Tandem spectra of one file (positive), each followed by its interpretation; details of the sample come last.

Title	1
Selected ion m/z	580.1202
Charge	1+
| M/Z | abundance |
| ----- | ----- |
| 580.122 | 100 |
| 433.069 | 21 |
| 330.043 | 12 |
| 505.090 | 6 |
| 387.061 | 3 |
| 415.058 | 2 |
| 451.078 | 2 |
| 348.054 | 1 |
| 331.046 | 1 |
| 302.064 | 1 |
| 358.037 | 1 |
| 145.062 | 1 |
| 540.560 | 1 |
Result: Mass differences fit C2H5NO2 to 505.090. Likely formula C24H25N3O12S ([M+H]+, ion C24H26N3O12S+). Class: Carboxylic acids and derivatives. This scan alone may not settle the call. (p = 0.91). It comes off at 1.2 min.

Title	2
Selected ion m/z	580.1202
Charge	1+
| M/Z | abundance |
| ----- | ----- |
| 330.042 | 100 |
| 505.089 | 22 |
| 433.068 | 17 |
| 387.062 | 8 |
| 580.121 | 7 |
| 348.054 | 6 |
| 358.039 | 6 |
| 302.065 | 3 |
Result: Mass differences fit C2H5NO2 to 505.089. Likely formula C24H25N3O12S ([M+H]+, ion C24H26N3O12S+). Class: Carboxylic acids and derivatives. This scan alone may not settle the call. (p = 0.91). It comes off at 1.2 min.

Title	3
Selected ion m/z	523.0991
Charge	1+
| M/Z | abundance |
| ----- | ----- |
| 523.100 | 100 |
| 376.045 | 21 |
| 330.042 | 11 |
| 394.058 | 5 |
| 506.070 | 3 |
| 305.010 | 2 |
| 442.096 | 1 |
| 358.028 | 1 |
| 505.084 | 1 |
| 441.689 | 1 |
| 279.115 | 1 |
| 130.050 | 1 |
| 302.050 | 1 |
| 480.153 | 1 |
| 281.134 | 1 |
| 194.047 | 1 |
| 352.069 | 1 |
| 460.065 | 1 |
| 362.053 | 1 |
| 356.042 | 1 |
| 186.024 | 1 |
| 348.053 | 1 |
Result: Mass differences fit NH3 to 506.070, C5H7NO3 to 394.058. Ranked ion formulas (unconfirmed): C26H23N2O6S2+ (score 0.10, explains 93%). It comes off at 1.2 min.

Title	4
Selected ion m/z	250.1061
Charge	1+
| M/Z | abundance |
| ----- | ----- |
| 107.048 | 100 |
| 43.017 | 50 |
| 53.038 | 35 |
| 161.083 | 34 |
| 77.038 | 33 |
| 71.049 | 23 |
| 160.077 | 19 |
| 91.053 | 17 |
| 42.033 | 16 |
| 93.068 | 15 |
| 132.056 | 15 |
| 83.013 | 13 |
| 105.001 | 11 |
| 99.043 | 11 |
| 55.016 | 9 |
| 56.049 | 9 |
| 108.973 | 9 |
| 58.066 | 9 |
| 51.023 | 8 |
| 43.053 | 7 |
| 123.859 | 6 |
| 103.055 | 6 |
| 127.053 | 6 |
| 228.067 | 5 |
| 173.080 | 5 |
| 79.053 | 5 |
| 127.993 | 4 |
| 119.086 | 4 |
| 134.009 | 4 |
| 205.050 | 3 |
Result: Ion formula probably C13H16NO4+. (p = 0.58). It comes off at 1.2 min.

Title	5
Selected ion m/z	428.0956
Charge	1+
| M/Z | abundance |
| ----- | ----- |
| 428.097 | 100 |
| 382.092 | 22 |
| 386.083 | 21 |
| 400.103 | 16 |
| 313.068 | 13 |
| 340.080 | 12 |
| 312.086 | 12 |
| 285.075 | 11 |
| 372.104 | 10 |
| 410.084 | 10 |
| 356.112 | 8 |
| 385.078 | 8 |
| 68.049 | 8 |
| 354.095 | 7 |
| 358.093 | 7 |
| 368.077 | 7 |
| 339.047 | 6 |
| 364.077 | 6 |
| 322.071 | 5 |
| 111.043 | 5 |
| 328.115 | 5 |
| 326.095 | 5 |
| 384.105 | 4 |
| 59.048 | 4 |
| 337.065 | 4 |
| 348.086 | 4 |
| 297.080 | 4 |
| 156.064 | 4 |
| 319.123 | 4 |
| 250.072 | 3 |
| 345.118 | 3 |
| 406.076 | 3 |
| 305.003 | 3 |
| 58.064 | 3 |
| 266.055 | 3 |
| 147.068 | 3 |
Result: Mass differences fit H2O to 410.084, CO to 400.103, C2H2O to 386.083, CH2O2 to 382.092. Ion formula probably C21H18NO9+. (p = 0.64). It comes off at 1.2 min.

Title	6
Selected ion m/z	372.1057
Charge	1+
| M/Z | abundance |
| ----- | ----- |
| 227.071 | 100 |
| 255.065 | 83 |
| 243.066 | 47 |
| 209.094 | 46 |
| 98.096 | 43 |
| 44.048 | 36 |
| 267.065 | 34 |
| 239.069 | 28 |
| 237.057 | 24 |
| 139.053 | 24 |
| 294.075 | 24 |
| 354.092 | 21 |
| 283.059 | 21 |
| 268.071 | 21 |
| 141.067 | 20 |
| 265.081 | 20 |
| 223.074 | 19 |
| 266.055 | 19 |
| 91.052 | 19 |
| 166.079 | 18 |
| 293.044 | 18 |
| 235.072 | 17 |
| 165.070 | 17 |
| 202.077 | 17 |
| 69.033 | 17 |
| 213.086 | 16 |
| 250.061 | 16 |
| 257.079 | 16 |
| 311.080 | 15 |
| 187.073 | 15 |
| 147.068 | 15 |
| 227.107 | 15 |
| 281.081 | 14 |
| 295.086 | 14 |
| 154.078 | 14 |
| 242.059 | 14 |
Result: Mass differences fit H2O to 354.092, C5H7NO3 to 243.066. Ion formula probably C19H18NO7+. (p = 0.87). It comes off at 1.2 min.

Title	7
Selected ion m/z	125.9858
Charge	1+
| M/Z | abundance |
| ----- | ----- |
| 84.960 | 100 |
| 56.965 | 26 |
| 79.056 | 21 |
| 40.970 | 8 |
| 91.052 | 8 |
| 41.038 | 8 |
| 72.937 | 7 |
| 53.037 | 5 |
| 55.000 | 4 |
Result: Reads as inorganic or metal-containing ion. (p = 0.80). It comes off at 1.2 min.

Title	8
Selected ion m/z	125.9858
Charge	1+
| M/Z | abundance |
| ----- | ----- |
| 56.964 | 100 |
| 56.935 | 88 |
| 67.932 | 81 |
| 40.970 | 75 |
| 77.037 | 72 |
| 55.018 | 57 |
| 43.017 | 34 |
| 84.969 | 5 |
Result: Reads as inorganic or metal-containing ion. This scan alone may not settle the call. (p = 0.70). It comes off at 1.2 min.

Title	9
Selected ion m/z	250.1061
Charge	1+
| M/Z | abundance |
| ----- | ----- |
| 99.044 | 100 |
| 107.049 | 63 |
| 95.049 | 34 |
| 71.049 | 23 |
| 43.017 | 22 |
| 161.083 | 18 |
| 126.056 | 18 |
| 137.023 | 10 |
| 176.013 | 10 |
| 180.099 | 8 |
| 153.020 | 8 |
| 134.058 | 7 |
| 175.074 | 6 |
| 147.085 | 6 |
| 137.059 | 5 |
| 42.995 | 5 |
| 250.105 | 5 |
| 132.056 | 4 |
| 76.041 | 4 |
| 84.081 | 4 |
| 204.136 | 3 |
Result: Fragments: 107.049 C7H7O+, 99.044 C5H7O2+. Ion formula probably C13H16NO4+. (p = 0.90). It comes off at 1.2 min.

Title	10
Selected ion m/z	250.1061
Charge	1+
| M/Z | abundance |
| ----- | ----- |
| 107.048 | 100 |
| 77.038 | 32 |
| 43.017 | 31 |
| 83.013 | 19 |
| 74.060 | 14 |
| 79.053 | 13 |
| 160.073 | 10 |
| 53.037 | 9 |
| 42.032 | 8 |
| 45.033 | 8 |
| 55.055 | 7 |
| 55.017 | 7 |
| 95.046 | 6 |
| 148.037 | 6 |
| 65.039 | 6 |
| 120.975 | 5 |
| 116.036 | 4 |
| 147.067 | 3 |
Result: Ion formula probably C13H16NO4+. This scan alone may not settle the call. (p = 0.88). It comes off at 1.3 min.

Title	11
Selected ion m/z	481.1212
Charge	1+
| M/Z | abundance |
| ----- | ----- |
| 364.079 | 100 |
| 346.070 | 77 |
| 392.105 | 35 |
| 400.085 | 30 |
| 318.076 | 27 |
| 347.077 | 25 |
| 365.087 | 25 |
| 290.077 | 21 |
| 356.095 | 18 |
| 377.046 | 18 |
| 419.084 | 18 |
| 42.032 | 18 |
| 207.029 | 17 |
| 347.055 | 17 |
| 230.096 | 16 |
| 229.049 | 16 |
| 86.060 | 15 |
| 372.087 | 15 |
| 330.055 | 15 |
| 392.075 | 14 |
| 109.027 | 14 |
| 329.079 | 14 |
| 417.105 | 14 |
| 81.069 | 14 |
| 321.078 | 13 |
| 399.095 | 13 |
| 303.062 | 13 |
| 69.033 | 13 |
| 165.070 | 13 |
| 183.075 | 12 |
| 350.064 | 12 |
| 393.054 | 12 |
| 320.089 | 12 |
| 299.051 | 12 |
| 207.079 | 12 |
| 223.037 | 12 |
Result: Mass differences fit CH2O2 + H2O to 417.105. Fragments with one fitting formula: 86.060 C4H8NO+, 42.032 C2H4N+. Ranked ion formulas (unconfirmed): C19H21N4O11+ (score 0.09, explains 100%). It comes off at 1.3 min.

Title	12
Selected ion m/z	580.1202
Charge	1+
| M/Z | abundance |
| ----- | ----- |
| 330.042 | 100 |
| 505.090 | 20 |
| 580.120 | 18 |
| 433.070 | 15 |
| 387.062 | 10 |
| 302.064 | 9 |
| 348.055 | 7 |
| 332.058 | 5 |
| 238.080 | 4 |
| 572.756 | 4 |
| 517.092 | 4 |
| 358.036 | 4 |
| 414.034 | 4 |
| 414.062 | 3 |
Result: Mass differences fit C2H5NO2 to 505.090. Likely formula C24H25N3O12S ([M+H]+, ion C24H26N3O12S+). Class: Carboxylic acids and derivatives. This scan alone may not settle the call. (p = 0.91). It comes off at 1.3 min.

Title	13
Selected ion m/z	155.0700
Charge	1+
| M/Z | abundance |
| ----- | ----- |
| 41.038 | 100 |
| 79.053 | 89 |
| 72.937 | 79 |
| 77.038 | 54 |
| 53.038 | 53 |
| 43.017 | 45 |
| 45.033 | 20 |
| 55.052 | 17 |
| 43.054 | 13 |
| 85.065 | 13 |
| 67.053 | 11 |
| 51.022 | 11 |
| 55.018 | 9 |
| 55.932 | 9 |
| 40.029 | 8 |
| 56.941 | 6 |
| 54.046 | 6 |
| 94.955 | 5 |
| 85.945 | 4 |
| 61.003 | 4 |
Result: Likely formula C8H10O3 ([M+H]+, ion C8H11O3+). (p = 0.86). It comes off at 1.3 min.

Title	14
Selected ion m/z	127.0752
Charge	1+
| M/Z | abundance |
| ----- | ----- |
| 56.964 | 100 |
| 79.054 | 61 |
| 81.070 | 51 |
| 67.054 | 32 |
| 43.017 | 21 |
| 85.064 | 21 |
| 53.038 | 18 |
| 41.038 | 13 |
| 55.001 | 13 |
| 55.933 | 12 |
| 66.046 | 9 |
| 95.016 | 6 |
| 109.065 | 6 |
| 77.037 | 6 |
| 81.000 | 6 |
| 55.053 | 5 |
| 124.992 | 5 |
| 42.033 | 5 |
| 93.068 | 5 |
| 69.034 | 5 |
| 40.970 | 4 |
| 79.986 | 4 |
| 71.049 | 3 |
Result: Mass differences fit C2H2O to 85.064, CH2O2 to 81.070, C2H4O2 to 67.054. Fragment formulas: 81.070 C6H9+, 79.054 C6H7+, 67.054 C5H7+, 43.017 C2H3O+. Likely formula C7H10O2 ([M+H]+, ion C7H11O2+). (p = 0.78). It comes off at 1.3 min.

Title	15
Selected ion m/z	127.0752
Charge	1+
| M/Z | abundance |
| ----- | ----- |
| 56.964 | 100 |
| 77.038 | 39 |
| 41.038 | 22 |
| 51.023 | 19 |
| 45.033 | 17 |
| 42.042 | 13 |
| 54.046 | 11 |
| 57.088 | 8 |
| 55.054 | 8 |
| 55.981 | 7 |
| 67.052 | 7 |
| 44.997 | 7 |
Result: Likely formula C7H10O2 ([M+H]+, ion C7H11O2+). Some main peaks are unassigned, so the spectrum may be mixed. It comes off at 1.3 min.

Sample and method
Source: Penicillium atrosanguineum
Acquired on: 6545 Q-TOF LC/MS
Time: 11 days
Extract: methanol 1:1
Medium: YES
Genotype: wild type
Strain: 34669
Data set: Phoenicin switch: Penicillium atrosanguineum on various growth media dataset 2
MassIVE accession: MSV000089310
